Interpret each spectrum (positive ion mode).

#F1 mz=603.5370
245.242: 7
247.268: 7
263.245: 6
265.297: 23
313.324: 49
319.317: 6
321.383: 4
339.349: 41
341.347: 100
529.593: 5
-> Composition C39H71O4+; not identified further. A better scan would help confirm this. Some main peaks are unassigned, so the spectrum may be mixed. It comes off at 17.7 min.

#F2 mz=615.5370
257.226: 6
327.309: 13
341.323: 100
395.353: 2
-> Best ion formula, uncertain: C40H71O4+. A better scan would help confirm this. It comes off at 17.7 min.

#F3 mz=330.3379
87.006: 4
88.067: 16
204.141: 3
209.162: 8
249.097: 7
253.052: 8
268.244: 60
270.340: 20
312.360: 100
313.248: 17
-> Best ion formula, uncertain: C20H44NO2+. Some main peaks are unassigned, so the spectrum may be mixed. It comes off at 17.7 min.

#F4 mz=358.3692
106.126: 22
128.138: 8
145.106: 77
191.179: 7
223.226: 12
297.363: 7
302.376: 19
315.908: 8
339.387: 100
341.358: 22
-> Best ion formula, uncertain: C22H48NO2+. It comes off at 17.8 min.

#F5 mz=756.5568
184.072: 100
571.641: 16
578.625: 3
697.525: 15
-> Best ion formula, uncertain: C42H79NO8P+. A better scan would help confirm this. It comes off at 17.8 min.

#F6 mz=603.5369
95.086: 59 C7H11+
97.102: 29 C7H13+
109.102: 37 C8H13+
111.117: 13 C8H15+
121.102: 20 C9H13+
123.117: 20 C9H15+
135.117: 17 C10H15+
265.254: 19 C18H33O+
341.306: 46 C21H41O3+
603.537: 100 precursor
-> Likely formula C39H72O5 ([M+H-H2O]+, ion C39H71O4+). It comes off at 17.9 min.

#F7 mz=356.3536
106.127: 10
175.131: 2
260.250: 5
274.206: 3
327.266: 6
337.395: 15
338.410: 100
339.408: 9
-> Composition C22H46NO2+; not identified further. Some main peaks are unassigned, so the spectrum may be mixed. It comes off at 17.9 min.

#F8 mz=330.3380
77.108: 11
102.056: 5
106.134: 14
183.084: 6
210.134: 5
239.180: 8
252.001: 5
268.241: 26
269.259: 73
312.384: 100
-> Best ion formula, uncertain: C20H44NO2+. Some main peaks are unassigned, so the spectrum may be mixed. It comes off at 17.9 min.

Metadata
Species: Homo sapiens
Instrument: LTQ Orbitrap Velos
Sample metadata: material: cells; treatment: viral protein NSP12 plasmid; strain: HEK293T; time: 48 h
Dataset: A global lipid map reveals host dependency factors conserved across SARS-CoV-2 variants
